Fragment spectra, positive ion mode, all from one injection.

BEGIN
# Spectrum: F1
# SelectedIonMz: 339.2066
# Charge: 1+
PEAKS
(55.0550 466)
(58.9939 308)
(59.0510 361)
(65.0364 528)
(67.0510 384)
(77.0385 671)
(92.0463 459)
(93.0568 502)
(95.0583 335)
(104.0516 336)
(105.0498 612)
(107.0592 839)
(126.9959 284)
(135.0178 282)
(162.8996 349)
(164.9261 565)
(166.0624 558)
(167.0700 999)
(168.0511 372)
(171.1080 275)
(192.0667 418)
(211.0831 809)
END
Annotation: Best ion formula, uncertain: C21H27N2O2+. Much of the strong signal is not assigned to this ion. tR 1.6 min.

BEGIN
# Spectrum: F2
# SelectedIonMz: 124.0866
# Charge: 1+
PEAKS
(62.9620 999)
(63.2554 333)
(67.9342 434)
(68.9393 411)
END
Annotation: Best ion formula, uncertain: C6H10N3+. Much of the strong signal is not assigned to this ion. tR 2.6 min.

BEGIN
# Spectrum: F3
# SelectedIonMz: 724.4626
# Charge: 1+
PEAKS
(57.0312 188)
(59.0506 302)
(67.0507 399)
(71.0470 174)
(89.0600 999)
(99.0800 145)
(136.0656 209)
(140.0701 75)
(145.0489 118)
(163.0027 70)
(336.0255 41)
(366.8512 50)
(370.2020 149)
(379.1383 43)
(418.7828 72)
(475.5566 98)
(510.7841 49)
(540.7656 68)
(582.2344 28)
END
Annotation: Fragments with one fitting formula: 89.0600 C4H9O2+, 59.0506 C3H7O+. tR 1.4 min.

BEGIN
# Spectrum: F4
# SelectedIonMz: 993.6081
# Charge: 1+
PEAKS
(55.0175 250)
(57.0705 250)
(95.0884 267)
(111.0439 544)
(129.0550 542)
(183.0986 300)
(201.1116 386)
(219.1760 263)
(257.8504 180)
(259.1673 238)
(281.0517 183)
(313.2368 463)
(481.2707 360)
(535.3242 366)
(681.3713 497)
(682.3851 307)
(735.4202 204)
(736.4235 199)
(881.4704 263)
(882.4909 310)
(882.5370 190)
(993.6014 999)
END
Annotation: Fragments with one fitting formula: 57.0705 C4H9+, 55.0175 C3H3O+. tR 3.2 min.

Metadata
Sample origin: Antarctic bacteria
Mass spectrometer: Agilent QTOF
Study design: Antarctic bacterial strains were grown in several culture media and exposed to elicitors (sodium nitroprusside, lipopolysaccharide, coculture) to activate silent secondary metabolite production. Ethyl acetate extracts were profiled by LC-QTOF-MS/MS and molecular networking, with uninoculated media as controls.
Medium: ISP4
Data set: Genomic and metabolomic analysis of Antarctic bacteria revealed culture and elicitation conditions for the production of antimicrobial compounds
